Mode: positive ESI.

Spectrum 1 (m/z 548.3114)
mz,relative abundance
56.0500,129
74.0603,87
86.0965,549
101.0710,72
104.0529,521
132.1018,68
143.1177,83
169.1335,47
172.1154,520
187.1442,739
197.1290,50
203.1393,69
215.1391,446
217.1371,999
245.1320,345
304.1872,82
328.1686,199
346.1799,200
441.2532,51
Fragments with one fitting formula: 143.1177 C7H15N2O+, 132.1018 C6H14NO2+, 101.0710 C4H9N2O+, 86.0965 C5H12N+, 74.0603 C3H8NO+, 56.0500 C3H6N+. Commonly read as 86.0965 (leucine or isoleucine immonium), though other structures fit. Formula: undetermined. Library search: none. Elutes at 3.0 min.

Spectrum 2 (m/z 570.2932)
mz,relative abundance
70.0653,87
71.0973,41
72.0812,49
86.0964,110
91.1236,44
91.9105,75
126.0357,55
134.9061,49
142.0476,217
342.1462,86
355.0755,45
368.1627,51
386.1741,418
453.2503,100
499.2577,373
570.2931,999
Fragments with one fitting formula: 86.0964 C5H12N+, 72.0812 C4H10N+, 70.0653 C4H8N+. Commonly read as 86.0964 (leucine or isoleucine immonium), 70.0653 (proline immonium), though other structures fit. Formula: undetermined. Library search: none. Elutes at 3.0 min.

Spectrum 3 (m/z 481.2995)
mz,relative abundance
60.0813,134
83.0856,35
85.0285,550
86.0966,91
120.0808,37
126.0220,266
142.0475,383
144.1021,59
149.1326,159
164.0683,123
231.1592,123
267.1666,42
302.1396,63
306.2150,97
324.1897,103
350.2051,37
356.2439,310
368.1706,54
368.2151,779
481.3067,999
Fragments with one fitting formula: 149.1326 C11H17+, 144.1021 C7H14NO2+, 86.0966 C5H12N+, 85.0285 C4H5O2+, 60.0813 C3H10N+. Commonly read as 85.0285 (the acylcarnitine marker), though other structures fit. Formula: undetermined. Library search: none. Elutes at 3.3 min.

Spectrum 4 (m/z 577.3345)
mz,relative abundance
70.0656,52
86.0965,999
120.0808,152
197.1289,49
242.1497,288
Fragments with one fitting formula: 120.0808 C8H10N+, 86.0965 C5H12N+, 70.0656 C4H8N+. Commonly read as 120.0808 (phenylalanine immonium), 86.0965 (leucine or isoleucine immonium), though other structures fit. Formula: undetermined. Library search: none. Elutes at 3.3 min.

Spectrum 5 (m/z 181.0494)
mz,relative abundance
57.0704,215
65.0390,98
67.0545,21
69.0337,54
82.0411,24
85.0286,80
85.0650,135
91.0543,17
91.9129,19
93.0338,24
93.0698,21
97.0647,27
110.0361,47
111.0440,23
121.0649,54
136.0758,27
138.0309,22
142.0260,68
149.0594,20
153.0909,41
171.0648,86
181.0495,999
Composition C9H9O4+; not identified further. Elutes at 3.3 min.
Peak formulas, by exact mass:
  65.0390: C5H5+
  67.0545: C5H7+
  69.0337: C4H5O+
  85.0286: C4H5O2+ (loss of C5H4O2)
  91.0543: C7H7+ (loss of C2H2O4)
  93.0338: C6H5O+ (loss of C3H4O3)
  93.0698: C7H9+ (loss of C2O4)
  97.0647: C6H9O+ (loss of C3O3)
  110.0361: C6H6O2+•
  111.0440: C6H7O2+ (loss of C3H2O2)
  138.0309: C7H6O3+•
  142.0260: C6H6O4+•
  181.0495: C9H9O4+ precursor

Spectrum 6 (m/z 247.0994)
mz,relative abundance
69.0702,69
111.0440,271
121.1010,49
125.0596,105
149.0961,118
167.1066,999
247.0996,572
Best ion formula, uncertain: C11H19O4S+. Elutes at 3.6 min.
Peak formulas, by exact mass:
  69.0702: C5H9+
  111.0440: C6H7O2+
  121.1010: C9H13+
  125.0596: C7H9O2+
  149.0961: C10H13O+ (loss of CH6O3S)
  167.1066: C10H15O2+ (loss of CH4O2S)
  247.0996: C11H19O4S+ precursor

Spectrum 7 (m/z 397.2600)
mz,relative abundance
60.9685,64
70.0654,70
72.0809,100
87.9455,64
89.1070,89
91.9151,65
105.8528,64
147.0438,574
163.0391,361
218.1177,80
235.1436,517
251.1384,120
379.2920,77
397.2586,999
Fragments with one fitting formula: 89.1070 C4H13N2+, 72.0809 C4H10N+, 70.0654 C4H8N+. Formula: undetermined. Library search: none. Elutes at 3.7 min.

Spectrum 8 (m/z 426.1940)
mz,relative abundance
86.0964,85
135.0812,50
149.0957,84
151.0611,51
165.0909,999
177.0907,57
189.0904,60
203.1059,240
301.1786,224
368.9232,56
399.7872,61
Fragments with one fitting formula: 151.0611 C6H7N4O+, 86.0964 C5H12N+. Tentative formulas, best first: C24H29ClN3O2+ (82% of fragment height). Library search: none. Elutes at 3.9 min.

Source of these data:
Sample origin: Mus musculus
Mass spectrometer: Q Exactive
Method: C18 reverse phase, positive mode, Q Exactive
Setting: normal light:dark cycle
Strain: C57BL/6N
Social defeat: SD
Material: feces
Treatment: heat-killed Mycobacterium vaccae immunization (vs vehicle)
Latitude and longitude as deposited: 40.10 N, 107.25 W
Time: day -1
Dataset: ONR Primary - Stool
